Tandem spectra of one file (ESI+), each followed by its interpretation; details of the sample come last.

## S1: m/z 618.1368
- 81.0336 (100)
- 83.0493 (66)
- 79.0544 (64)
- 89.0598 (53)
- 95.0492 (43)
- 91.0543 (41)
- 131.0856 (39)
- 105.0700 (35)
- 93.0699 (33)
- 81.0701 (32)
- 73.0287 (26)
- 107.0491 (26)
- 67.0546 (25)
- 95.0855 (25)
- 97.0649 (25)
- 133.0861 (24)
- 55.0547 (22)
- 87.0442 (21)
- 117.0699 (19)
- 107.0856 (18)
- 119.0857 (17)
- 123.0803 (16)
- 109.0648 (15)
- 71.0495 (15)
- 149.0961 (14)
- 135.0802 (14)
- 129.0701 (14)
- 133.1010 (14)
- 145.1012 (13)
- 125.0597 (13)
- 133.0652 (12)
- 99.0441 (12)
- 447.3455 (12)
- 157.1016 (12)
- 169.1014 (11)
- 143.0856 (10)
Small ions: 169.1014 C13H13+, 157.1016 C12H13+, 149.0961 C10H13O+, 145.1012 C11H13+, 143.0856 C11H11+, 131.0856 C10H11+, 129.0701 C10H9+, 125.0597 C7H9O2+, 123.0803 C8H11O+, 119.0857 C9H11+, 117.0699 C9H9+, 109.0648 C7H9O+, 107.0856 C8H11+, 107.0491 C7H7O+, 105.0700 C8H9+, 99.0441 C5H7O2+, 97.0649 C6H9O+, 95.0855 C7H11+, 95.0492 C6H7O+, 93.0699 C7H9+, 91.0543 C7H7+, 89.0598 C4H9O2+, 87.0442 C4H7O2+, 83.0493 C5H7O+, 81.0701 C6H9+, 81.0336 C5H5O+, 79.0544 C6H7+, 73.0287 C3H5O2+, 71.0495 C4H7O+, 67.0546 C5H7+, 55.0547 C4H7+. Possible markers: 91.0543 (benzyl or tropylium), 89.0598 (polyethylene glycol unit). Tentative formulas, best first: C17H32NO23+ (100% of fragment height). Elutes at 268 s.

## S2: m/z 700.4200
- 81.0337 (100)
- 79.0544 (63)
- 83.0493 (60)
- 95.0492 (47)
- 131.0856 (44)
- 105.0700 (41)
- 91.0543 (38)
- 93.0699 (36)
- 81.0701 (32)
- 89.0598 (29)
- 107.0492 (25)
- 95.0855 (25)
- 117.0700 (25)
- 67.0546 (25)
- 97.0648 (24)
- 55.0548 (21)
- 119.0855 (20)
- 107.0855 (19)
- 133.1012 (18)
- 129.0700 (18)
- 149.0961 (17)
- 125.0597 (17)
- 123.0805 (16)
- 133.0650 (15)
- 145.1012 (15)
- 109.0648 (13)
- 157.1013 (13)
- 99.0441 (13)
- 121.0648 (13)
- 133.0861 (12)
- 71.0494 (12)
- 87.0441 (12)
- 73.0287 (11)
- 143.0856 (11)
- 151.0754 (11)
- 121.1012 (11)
Small ions: 157.1013 C12H13+, 149.0961 C10H13O+, 145.1012 C11H13+, 143.0856 C11H11+, 131.0856 C10H11+, 129.0700 C10H9+, 125.0597 C7H9O2+, 123.0805 C8H11O+, 121.1012 C9H13+, 121.0648 C8H9O+, 119.0855 C9H11+, 117.0700 C9H9+, 109.0648 C7H9O+, 107.0855 C8H11+, 107.0492 C7H7O+, 105.0700 C8H9+, 99.0441 C5H7O2+, 97.0648 C6H9O+, 95.0855 C7H11+, 95.0492 C6H7O+, 93.0699 C7H9+, 91.0543 C7H7+, 89.0598 C4H9O2+, 87.0441 C4H7O2+, 83.0493 C5H7O+, 81.0701 C6H9+, 81.0337 C5H5O+, 79.0544 C6H7+, 73.0287 C3H5O2+, 71.0494 C4H7O+, 67.0546 C5H7+, 55.0548 C4H7+. Possible markers: 91.0543 (benzyl or tropylium), 89.0598 (polyethylene glycol unit). Elutes at 273 s.

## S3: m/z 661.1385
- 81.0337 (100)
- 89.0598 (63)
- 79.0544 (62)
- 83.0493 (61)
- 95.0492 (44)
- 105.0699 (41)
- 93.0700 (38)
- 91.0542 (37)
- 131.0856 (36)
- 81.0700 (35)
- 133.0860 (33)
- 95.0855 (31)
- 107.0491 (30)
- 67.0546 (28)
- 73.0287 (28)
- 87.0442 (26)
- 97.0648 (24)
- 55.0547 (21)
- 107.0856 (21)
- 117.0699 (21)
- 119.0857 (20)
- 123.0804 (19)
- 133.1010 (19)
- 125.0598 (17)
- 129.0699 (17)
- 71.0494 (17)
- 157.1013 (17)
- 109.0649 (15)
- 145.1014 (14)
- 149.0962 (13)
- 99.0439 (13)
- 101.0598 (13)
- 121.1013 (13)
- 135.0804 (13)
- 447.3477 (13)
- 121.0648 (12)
Tentative formulas, best first: C30H29O17+ (100% of fragment height). If right, neutral C30H28O17, [M+H]+. Under C30H29O17+: main product ions: 157.1013 C12H13+, 149.0962 C10H13O+, 145.1014 C11H13+, 135.0804 C9H11O+, 131.0856 C10H11+, 129.0699 C10H9+, 125.0598 C7H9O2+, 123.0804 C8H11O+, 121.1013 C9H13+, 121.0648 C8H9O+, 119.0857 C9H11+, 117.0699 C9H9+, 109.0649 C7H9O+, 107.0856 C8H11+, 107.0491 C7H7O+, 105.0699 C8H9+, 101.0598 C5H9O2+, 99.0439 C5H7O2+, 97.0648 C6H9O+, 95.0855 C7H11+, 95.0492 C6H7O+, 93.0700 C7H9+, 91.0542 C7H7+, 89.0598 C4H9O2+, 87.0442 C4H7O2+, 83.0493 C5H7O+, 81.0700 C6H9+, 81.0337 C5H5O+, 79.0544 C6H7+, 73.0287 C3H5O2+, 71.0494 C4H7O+, 67.0546 C5H7+, 55.0547 C4H7+. Elutes at 275 s.

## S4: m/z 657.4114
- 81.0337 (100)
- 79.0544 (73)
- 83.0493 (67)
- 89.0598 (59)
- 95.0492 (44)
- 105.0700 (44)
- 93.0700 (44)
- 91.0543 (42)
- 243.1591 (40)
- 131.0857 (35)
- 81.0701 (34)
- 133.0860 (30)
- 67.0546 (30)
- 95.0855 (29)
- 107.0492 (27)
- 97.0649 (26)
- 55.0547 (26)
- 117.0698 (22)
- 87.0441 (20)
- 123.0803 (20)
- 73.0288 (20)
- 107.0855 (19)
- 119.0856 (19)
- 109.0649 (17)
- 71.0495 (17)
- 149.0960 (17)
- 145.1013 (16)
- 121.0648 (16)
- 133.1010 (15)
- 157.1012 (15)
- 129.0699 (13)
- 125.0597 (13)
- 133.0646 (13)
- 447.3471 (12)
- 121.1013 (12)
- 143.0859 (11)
Small ions: 157.1012 C12H13+, 149.0960 C10H13O+, 145.1013 C11H13+, 143.0859 C11H11+, 131.0857 C10H11+, 129.0699 C10H9+, 125.0597 C7H9O2+, 121.1013 C9H13+, 121.0648 C8H9O+, 119.0856 C9H11+, 117.0698 C9H9+, 109.0649 C7H9O+, 107.0855 C8H11+, 107.0492 C7H7O+, 105.0700 C8H9+, 97.0649 C6H9O+, 95.0855 C7H11+, 95.0492 C6H7O+, 93.0700 C7H9+, 91.0543 C7H7+, 89.0598 C4H9O2+, 87.0441 C4H7O2+, 83.0493 C5H7O+, 81.0701 C6H9+, 81.0337 C5H5O+, 79.0544 C6H7+, 73.0288 C3H5O2+, 71.0495 C4H7O+, 67.0546 C5H7+, 55.0547 C4H7+. Possible markers: 91.0543 (benzyl or tropylium), 89.0598 (polyethylene glycol unit). Tentative formulas, best first: C35H62O9P+ (100% of fragment height). Elutes at 277 s.

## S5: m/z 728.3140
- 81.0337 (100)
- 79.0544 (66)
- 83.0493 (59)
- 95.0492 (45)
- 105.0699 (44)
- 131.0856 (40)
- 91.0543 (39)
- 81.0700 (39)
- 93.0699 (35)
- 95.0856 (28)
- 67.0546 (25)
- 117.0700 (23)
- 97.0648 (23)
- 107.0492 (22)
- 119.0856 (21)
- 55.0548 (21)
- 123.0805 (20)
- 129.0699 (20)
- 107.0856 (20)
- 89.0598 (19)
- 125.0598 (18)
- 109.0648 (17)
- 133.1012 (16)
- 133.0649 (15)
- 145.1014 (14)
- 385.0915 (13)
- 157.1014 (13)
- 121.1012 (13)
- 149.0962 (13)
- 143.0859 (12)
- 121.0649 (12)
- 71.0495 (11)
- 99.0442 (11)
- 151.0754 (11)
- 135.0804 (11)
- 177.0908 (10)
Small ions: 157.1014 C12H13+, 149.0962 C10H13O+, 145.1014 C11H13+, 143.0859 C11H11+, 135.0804 C9H11O+, 131.0856 C10H11+, 129.0699 C10H9+, 125.0598 C7H9O2+, 123.0805 C8H11O+, 121.1012 C9H13+, 121.0649 C8H9O+, 119.0856 C9H11+, 117.0700 C9H9+, 109.0648 C7H9O+, 107.0856 C8H11+, 107.0492 C7H7O+, 105.0699 C8H9+, 99.0442 C5H7O2+, 97.0648 C6H9O+, 95.0856 C7H11+, 95.0492 C6H7O+, 93.0699 C7H9+, 91.0543 C7H7+, 89.0598 C4H9O2+, 83.0493 C5H7O+, 81.0700 C6H9+, 81.0337 C5H5O+, 79.0544 C6H7+, 71.0495 C4H7O+, 67.0546 C5H7+, 55.0548 C4H7+. Possible markers: 91.0543 (benzyl or tropylium), 89.0598 (polyethylene glycol unit). Tentative formulas, best first: C34H50NO16+ (100% of fragment height). Elutes at 282 s.

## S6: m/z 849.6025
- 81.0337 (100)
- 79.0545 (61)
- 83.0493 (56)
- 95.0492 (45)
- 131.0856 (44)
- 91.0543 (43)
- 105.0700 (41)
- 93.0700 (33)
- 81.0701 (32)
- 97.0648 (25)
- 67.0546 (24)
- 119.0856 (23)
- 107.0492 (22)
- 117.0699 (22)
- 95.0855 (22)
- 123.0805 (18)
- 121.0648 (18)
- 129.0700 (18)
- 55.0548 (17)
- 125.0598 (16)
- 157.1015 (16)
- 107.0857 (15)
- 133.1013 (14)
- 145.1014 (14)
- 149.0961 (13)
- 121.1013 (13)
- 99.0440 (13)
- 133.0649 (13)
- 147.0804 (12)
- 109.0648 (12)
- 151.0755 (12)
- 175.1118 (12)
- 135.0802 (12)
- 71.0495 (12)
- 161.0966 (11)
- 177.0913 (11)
Small ions: 157.1015 C12H13+, 149.0961 C10H13O+, 145.1014 C11H13+, 131.0856 C10H11+, 129.0700 C10H9+, 125.0598 C7H9O2+, 123.0805 C8H11O+, 121.1013 C9H13+, 121.0648 C8H9O+, 119.0856 C9H11+, 117.0699 C9H9+, 109.0648 C7H9O+, 107.0857 C8H11+, 107.0492 C7H7O+, 105.0700 C8H9+, 99.0440 C5H7O2+, 97.0648 C6H9O+, 95.0855 C7H11+, 95.0492 C6H7O+, 93.0700 C7H9+, 91.0543 C7H7+, 83.0493 C5H7O+, 81.0701 C6H9+, 81.0337 C5H5O+, 79.0545 C6H7+, 71.0495 C4H7O+, 67.0546 C5H7+, 55.0548 C4H7+. Possible markers: 91.0543 (benzyl or tropylium). Elutes at 284 s.

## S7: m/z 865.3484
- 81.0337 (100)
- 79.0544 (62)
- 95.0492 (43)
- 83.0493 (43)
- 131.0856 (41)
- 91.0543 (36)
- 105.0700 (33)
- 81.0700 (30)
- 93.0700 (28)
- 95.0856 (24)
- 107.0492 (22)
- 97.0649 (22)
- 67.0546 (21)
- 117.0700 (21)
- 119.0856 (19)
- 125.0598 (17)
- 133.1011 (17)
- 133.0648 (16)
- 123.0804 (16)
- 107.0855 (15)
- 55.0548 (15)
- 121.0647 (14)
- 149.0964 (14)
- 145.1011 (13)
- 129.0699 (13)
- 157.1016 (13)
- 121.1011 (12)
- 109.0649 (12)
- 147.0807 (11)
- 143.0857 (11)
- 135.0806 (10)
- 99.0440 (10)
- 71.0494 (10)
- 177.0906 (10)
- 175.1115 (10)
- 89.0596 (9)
Small ions: 157.1016 C12H13+, 149.0964 C10H13O+, 145.1011 C11H13+, 143.0857 C11H11+, 135.0806 C9H11O+, 131.0856 C10H11+, 129.0699 C10H9+, 125.0598 C7H9O2+, 123.0804 C8H11O+, 121.1011 C9H13+, 121.0647 C8H9O+, 119.0856 C9H11+, 117.0700 C9H9+, 109.0649 C7H9O+, 107.0855 C8H11+, 107.0492 C7H7O+, 105.0700 C8H9+, 99.0440 C5H7O2+, 97.0649 C6H9O+, 95.0856 C7H11+, 95.0492 C6H7O+, 93.0700 C7H9+, 91.0543 C7H7+, 89.0596 C4H9O2+, 83.0493 C5H7O+, 81.0700 C6H9+, 81.0337 C5H5O+, 79.0544 C6H7+, 71.0494 C4H7O+, 67.0546 C5H7+, 55.0548 C4H7+. Possible markers: 91.0543 (benzyl or tropylium). Elutes at 285 s.

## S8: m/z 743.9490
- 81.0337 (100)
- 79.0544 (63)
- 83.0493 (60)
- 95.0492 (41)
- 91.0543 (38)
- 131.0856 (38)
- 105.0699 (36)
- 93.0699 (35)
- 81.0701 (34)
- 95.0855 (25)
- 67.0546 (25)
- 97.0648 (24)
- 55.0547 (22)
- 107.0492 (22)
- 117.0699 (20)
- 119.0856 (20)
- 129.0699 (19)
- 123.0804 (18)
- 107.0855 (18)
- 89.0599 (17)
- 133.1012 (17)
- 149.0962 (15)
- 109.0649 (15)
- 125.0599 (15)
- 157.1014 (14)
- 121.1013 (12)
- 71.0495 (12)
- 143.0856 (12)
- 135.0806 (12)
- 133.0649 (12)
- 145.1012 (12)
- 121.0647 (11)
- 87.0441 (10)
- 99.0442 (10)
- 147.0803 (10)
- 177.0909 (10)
Small ions: 157.1014 C12H13+, 149.0962 C10H13O+, 145.1012 C11H13+, 143.0856 C11H11+, 135.0806 C9H11O+, 131.0856 C10H11+, 129.0699 C10H9+, 125.0599 C7H9O2+, 123.0804 C8H11O+, 121.1013 C9H13+, 121.0647 C8H9O+, 119.0856 C9H11+, 117.0699 C9H9+, 109.0649 C7H9O+, 107.0855 C8H11+, 107.0492 C7H7O+, 105.0699 C8H9+, 99.0442 C5H7O2+, 97.0648 C6H9O+, 95.0855 C7H11+, 95.0492 C6H7O+, 93.0699 C7H9+, 91.0543 C7H7+, 89.0599 C4H9O2+, 87.0441 C4H7O2+, 83.0493 C5H7O+, 81.0701 C6H9+, 81.0337 C5H5O+, 79.0544 C6H7+, 71.0495 C4H7O+, 67.0546 C5H7+, 55.0547 C4H7+. Possible markers: 91.0543 (benzyl or tropylium), 89.0599 (polyethylene glycol unit). Elutes at 287 s.

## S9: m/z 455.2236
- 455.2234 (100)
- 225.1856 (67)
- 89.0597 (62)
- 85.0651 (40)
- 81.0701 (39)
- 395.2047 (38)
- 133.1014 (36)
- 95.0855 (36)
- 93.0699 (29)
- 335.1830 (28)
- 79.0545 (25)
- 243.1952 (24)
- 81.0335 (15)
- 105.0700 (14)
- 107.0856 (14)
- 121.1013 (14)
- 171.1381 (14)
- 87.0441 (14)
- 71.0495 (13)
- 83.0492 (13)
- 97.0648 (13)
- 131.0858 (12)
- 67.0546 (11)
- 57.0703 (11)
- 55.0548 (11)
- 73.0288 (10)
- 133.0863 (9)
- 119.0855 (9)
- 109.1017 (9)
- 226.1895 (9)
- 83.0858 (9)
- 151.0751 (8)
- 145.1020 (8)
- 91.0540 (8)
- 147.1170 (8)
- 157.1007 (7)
Likely formula C21H36O9 ([M+Na]+, ion C21H36NaO9+). This scan alone may not settle the call. Estimated probability 0.72. Elutes at 287 s.
Assigned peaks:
  m/z 55.0548 C4H7+
  m/z 57.0703 C4H9+
  m/z 67.0546 C5H7+
  m/z 71.0495 C4H7O+
  m/z 73.0288 C3H5O2+
  m/z 79.0545 C6H7+
  m/z 81.0335 C5H5O+
  m/z 81.0701 C6H9+
  m/z 83.0492 C5H7O+
  m/z 83.0858 C6H11+
  m/z 85.0651 C5H9O+
  m/z 87.0441 C4H7O2+
  m/z 89.0597 C4H9O2+
  m/z 91.0540 C7H7+
  m/z 93.0699 C7H9+
  m/z 95.0855 C7H11+
  m/z 97.0648 C6H9O+
  m/z 105.0700 C8H9+
  m/z 107.0856 C8H11+
  m/z 109.1017 C8H13+
  m/z 119.0855 C9H11+
  m/z 121.1013 C9H13+
  m/z 131.0858 C10H11+
  m/z 145.1020 C11H13+
  m/z 147.1170 C11H15+
  m/z 151.0751 C9H11O2+
  m/z 157.1007 C12H13+
  m/z 171.1381 C10H19O2+
  m/z 225.1856 C14H25O2+
  m/z 243.1952 C14H27O3+
  m/z 335.1830 C17H28NaO5+ (C4H8O4 lost)
  m/z 395.2047 C19H32NaO7+ (C2H4O2 lost)
  m/z 455.2234 C21H36NaO9+ precursor

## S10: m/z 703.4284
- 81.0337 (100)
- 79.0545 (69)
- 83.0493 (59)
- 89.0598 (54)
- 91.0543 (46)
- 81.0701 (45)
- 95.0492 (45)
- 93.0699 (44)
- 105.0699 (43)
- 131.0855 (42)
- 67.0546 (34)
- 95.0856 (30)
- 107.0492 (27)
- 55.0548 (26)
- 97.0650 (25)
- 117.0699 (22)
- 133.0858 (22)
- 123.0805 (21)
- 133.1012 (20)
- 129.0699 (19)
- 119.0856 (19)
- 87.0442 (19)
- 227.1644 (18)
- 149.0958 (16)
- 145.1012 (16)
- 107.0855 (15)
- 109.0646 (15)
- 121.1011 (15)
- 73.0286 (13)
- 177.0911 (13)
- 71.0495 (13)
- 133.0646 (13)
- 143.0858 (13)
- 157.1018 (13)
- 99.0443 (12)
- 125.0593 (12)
Small ions: 157.1018 C12H13+, 145.1012 C11H13+, 143.0858 C11H11+, 131.0855 C10H11+, 129.0699 C10H9+, 123.0805 C8H11O+, 121.1011 C9H13+, 119.0856 C9H11+, 117.0699 C9H9+, 107.0855 C8H11+, 107.0492 C7H7O+, 105.0699 C8H9+, 99.0443 C5H7O2+, 97.0650 C6H9O+, 95.0856 C7H11+, 95.0492 C6H7O+, 93.0699 C7H9+, 91.0543 C7H7+, 89.0598 C4H9O2+, 87.0442 C4H7O2+, 83.0493 C5H7O+, 81.0701 C6H9+, 81.0337 C5H5O+, 79.0545 C6H7+, 73.0286 C3H5O2+, 71.0495 C4H7O+, 67.0546 C5H7+, 55.0548 C4H7+. Possible markers: 91.0543 (benzyl or tropylium), 89.0598 (polyethylene glycol unit). Tentative formulas, best first: C36H63O13+ (100% of fragment height). Elutes at 300 s.

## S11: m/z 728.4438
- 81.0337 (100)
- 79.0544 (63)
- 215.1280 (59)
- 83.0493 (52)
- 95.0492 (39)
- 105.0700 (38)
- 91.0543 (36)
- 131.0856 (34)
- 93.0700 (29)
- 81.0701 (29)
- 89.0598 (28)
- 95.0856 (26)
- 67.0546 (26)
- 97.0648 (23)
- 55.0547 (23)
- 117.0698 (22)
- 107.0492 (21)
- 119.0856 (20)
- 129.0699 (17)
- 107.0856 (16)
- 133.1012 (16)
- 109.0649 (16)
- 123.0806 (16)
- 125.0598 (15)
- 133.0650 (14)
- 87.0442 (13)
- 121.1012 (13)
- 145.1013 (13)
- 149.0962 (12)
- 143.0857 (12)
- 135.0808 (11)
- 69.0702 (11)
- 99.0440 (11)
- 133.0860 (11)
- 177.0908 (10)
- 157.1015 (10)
Small ions: 157.1015 C12H13+, 149.0962 C10H13O+, 145.1013 C11H13+, 143.0857 C11H11+, 135.0808 C9H11O+, 131.0856 C10H11+, 129.0699 C10H9+, 125.0598 C7H9O2+, 123.0806 C8H11O+, 121.1012 C9H13+, 119.0856 C9H11+, 117.0698 C9H9+, 109.0649 C7H9O+, 107.0856 C8H11+, 107.0492 C7H7O+, 105.0700 C8H9+, 99.0440 C5H7O2+, 97.0648 C6H9O+, 95.0856 C7H11+, 95.0492 C6H7O+, 93.0700 C7H9+, 91.0543 C7H7+, 89.0598 C4H9O2+, 87.0442 C4H7O2+, 83.0493 C5H7O+, 81.0701 C6H9+, 81.0337 C5H5O+, 79.0544 C6H7+, 69.0702 C5H9+, 67.0546 C5H7+, 55.0547 C4H7+. Possible markers: 91.0543 (benzyl or tropylium), 89.0598 (polyethylene glycol unit). Tentative formulas, best first: C34H66NO15+ (100% of fragment height). Elutes at 305 s.

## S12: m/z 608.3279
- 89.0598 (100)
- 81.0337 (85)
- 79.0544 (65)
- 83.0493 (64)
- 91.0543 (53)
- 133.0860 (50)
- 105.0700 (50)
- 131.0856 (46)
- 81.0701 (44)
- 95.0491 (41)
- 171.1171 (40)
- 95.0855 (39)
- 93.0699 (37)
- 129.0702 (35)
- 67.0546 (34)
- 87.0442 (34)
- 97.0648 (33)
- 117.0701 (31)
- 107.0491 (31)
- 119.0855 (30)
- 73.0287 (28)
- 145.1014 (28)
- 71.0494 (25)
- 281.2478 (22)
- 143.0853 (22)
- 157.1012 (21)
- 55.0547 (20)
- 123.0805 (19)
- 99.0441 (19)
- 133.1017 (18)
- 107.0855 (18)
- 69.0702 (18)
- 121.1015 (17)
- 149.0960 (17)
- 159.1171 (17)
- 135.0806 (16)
Tentative formulas, best first: C28H50NO13+ (100% of fragment height). If right, neutral C28H46O13, [M+NH4]+. Under C28H50NO13+: fragment formulas: 281.2478 C18H33O2+, 171.1171 C13H15+, 159.1171 C12H15+, 157.1012 C12H13+, 149.0960 C10H13O+, 145.1014 C11H13+, 143.0853 C11H11+, 135.0806 C9H11O+, 131.0856 C10H11+, 129.0702 C10H9+, 123.0805 C8H11O+, 121.1015 C9H13+, 119.0855 C9H11+, 117.0701 C9H9+, 107.0855 C8H11+, 107.0491 C7H7O+, 105.0700 C8H9+, 99.0441 C5H7O2+, 97.0648 C6H9O+, 95.0855 C7H11+, 95.0491 C6H7O+, 93.0699 C7H9+, 91.0543 C7H7+, 89.0598 C4H9O2+, 87.0442 C4H7O2+, 83.0493 C5H7O+, 81.0701 C6H9+, 81.0337 C5H5O+, 79.0544 C6H7+, 73.0287 C3H5O2+, 71.0494 C4H7O+, 69.0702 C5H9+, 67.0546 C5H7+, 55.0547 C4H7+. Elutes at 306 s.

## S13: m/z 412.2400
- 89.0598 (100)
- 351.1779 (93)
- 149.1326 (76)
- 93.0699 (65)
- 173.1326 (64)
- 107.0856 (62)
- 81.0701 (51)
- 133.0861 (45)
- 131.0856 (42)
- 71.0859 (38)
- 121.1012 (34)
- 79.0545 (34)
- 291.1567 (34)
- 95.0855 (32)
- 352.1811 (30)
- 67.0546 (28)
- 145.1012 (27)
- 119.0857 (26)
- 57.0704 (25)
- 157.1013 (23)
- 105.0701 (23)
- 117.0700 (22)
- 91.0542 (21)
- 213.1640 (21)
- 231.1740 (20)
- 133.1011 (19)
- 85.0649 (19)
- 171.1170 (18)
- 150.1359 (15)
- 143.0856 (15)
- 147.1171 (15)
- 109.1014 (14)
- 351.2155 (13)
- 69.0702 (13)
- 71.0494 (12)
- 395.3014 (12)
Small ions: 173.1326 C13H17+, 171.1170 C13H15+, 157.1013 C12H13+, 149.1326 C11H17+, 147.1171 C11H15+, 145.1012 C11H13+, 143.0856 C11H11+, 131.0856 C10H11+, 121.1012 C9H13+, 119.0857 C9H11+, 117.0700 C9H9+, 109.1014 C8H13+, 107.0856 C8H11+, 105.0701 C8H9+, 95.0855 C7H11+, 93.0699 C7H9+, 91.0542 C7H7+, 89.0598 C4H9O2+, 85.0649 C5H9O+, 81.0701 C6H9+, 79.0545 C6H7+, 71.0859 C5H11+, 71.0494 C4H7O+, 69.0702 C5H9+, 67.0546 C5H7+, 57.0704 C4H9+. Possible markers: 91.0542 (benzyl or tropylium), 89.0598 (polyethylene glycol unit). Elutes at 329 s.

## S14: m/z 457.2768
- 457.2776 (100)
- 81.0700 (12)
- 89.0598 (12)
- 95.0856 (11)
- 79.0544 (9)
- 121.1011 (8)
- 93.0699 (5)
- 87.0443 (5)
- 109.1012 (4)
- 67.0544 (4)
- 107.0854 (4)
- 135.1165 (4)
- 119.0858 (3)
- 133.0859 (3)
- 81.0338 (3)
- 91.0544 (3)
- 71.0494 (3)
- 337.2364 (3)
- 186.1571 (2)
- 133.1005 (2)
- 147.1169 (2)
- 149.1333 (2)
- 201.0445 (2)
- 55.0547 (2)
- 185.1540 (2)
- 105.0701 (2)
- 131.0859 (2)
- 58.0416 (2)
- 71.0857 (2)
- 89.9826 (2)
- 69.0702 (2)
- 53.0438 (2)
Best ion formula, uncertain: C24H41O8+. This ion alone may not settle the call. Estimated probability 0.65. Elutes at 340 s.
Assigned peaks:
  m/z 55.0547 C4H7+
  m/z 67.0544 C5H7+
  m/z 69.0702 C5H9+
  m/z 71.0494 C4H7O+
  m/z 71.0857 C5H11+
  m/z 79.0544 C6H7+
  m/z 81.0338 C5H5O+
  m/z 81.0700 C6H9+
  m/z 87.0443 C4H7O2+
  m/z 89.0598 C4H9O2+
  m/z 91.0544 C7H7+
  m/z 93.0699 C7H9+
  m/z 95.0856 C7H11+
  m/z 105.0701 C8H9+
  m/z 107.0854 C8H11+
  m/z 109.1012 C8H13+
  m/z 119.0858 C9H11+
  m/z 121.1011 C9H13+
  m/z 131.0859 C10H11+
  m/z 135.1165 C10H15+
  m/z 147.1169 C11H15+
  m/z 149.1333 C11H17+
  m/z 185.1540 C11H21O2+
  m/z 337.2364 C20H33O4+ (C4H8O4 lost)
  m/z 457.2776 C24H41O8+ precursor

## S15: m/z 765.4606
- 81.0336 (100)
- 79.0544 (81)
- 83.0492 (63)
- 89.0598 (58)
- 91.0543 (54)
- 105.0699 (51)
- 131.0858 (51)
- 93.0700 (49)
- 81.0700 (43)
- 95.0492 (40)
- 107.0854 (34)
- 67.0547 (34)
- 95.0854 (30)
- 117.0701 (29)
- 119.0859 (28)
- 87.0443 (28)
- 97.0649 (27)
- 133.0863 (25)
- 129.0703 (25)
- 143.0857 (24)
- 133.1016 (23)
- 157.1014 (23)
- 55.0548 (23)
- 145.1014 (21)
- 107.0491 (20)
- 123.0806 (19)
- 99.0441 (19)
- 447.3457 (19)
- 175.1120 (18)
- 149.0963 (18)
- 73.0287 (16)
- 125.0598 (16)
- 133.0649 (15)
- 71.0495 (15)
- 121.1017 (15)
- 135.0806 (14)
Small ions: 157.1014 C12H13+, 149.0963 C10H13O+, 145.1014 C11H13+, 143.0857 C11H11+, 135.0806 C9H11O+, 131.0858 C10H11+, 129.0703 C10H9+, 125.0598 C7H9O2+, 123.0806 C8H11O+, 121.1017 C9H13+, 119.0859 C9H11+, 117.0701 C9H9+, 107.0854 C8H11+, 107.0491 C7H7O+, 105.0699 C8H9+, 99.0441 C5H7O2+, 97.0649 C6H9O+, 95.0854 C7H11+, 95.0492 C6H7O+, 93.0700 C7H9+, 91.0543 C7H7+, 89.0598 C4H9O2+, 87.0443 C4H7O2+, 83.0492 C5H7O+, 81.0700 C6H9+, 81.0336 C5H5O+, 79.0544 C6H7+, 73.0287 C3H5O2+, 71.0495 C4H7O+, 67.0547 C5H7+, 55.0548 C4H7+. Possible markers: 91.0543 (benzyl or tropylium), 89.0598 (polyethylene glycol unit). Elutes at 346 s.

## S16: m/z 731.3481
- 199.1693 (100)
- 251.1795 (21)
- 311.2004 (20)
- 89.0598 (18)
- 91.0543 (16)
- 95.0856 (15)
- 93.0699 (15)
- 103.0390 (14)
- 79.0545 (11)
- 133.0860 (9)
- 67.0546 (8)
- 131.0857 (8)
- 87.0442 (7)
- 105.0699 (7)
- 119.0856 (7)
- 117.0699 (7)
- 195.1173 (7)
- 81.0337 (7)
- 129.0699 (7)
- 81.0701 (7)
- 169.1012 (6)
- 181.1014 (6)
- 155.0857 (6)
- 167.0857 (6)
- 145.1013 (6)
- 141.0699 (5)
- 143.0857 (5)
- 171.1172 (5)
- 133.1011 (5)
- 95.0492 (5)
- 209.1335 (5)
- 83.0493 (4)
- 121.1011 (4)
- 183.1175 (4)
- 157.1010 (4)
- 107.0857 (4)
Tentative formulas, best first: C35H55O16+ (100% of fragment height). If right, neutral C35H54O16, [M+H]+. Under C35H55O16+: fragment formulas: 311.2004 C21H27O2+, 251.1795 C19H23+, 209.1335 C16H17+, 199.1693 C12H23O2+, 195.1173 C15H15+, 183.1175 C14H15+, 181.1014 C14H13+, 171.1172 C13H15+, 169.1012 C13H13+, 167.0857 C13H11+, 155.0857 C12H11+, 145.1013 C11H13+, 143.0857 C11H11+, 141.0699 C11H9+, 131.0857 C10H11+, 129.0699 C10H9+, 121.1011 C9H13+, 119.0856 C9H11+, 117.0699 C9H9+, 105.0699 C8H9+, 103.0390 C4H7O3+, 95.0856 C7H11+, 95.0492 C6H7O+, 93.0699 C7H9+, 91.0543 C7H7+, 89.0598 C4H9O2+, 87.0442 C4H7O2+, 83.0493 C5H7O+, 81.0701 C6H9+, 81.0337 C5H5O+, 79.0545 C6H7+, 67.0546 C5H7+. Elutes at 361 s.

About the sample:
Organism: Homo sapiens
Instrument: Q Exactive
Study design: Study assesses how swabs used for collecting fecal samples affect LC-MS metabolomics. Swab types S1, S2 and S3 were extracted with water, ethanol or methanol at different concentrations, alongside swab-free blanks and fecal dilution series.
Run details: method: C18 RP-UHPLC Q Exactive positive; material: feces; extract: 90% ethanol; swab type: S1
Project: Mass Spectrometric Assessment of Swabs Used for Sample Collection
